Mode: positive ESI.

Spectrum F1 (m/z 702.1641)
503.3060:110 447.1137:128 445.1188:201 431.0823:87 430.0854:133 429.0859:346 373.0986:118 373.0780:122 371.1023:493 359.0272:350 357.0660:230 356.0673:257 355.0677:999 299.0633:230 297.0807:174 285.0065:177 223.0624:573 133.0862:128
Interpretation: Likely siloxane background ion. RT 11.9 min.

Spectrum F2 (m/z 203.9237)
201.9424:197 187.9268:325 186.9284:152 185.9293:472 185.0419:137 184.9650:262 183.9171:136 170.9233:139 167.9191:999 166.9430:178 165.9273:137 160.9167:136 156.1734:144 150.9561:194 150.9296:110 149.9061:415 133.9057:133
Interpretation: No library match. No formula scored well. Losses from the precursor: HF to 183.9171, HNCO to 160.9167. RT 15.9 min.

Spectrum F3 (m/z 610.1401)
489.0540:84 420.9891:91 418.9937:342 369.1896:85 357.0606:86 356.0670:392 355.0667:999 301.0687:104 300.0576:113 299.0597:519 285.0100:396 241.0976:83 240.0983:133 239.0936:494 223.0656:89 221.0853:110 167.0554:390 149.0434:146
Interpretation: Likely siloxane background ion. RT 13.3 min.

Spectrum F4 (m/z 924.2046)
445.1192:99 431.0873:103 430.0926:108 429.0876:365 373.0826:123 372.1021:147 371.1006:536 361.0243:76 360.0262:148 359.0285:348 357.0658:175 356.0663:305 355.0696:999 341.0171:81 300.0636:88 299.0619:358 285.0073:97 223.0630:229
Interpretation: Likely siloxane background ion. RT 11.2 min.

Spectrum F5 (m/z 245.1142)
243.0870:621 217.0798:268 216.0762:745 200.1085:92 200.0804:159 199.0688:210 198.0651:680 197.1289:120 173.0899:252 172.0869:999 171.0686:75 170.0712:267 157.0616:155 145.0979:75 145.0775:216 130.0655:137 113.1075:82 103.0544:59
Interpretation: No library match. Formula candidates: C11H13N6O+, score 0.14. By mass alone: 113.1075 C6H13N2+. RT 9.1 min.

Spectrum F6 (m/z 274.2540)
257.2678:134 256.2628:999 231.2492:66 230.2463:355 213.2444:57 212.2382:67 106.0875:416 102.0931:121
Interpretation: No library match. No formula scored well. RT 9.3 min.

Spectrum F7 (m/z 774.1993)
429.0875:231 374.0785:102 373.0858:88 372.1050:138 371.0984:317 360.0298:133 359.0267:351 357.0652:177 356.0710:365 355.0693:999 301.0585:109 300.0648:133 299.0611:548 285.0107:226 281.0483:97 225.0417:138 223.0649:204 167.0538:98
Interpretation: Likely siloxane background ion. RT 13.0 min.

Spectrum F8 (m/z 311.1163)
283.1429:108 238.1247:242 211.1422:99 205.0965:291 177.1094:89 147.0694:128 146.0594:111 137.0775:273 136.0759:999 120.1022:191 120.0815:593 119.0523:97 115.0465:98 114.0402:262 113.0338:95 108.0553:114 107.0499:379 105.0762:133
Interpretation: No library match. No formula scored well. By mass alone: 120.1022 C5H14NO2+. RT 8.9 min.

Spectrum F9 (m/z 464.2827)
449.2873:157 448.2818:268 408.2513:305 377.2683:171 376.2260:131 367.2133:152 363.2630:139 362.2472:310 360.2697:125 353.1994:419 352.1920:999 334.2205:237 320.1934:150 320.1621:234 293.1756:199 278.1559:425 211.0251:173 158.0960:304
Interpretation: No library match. Formula candidates: C29H38NO4+, score 0.24. RT 12.2 min.

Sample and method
Study organism: Colostethus panamansis
Instrument: maXis
Study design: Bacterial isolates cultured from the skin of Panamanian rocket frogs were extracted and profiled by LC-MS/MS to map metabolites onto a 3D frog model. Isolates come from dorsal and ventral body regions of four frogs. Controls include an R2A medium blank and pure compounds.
Extract: ethyl acetate
Setting: dorsal skin
Medium: R2A broth
Dataset: 3D molecular cartography of the Panamanian rocket frog Colostethus panamansis (Dendrobatidae)
MassIVE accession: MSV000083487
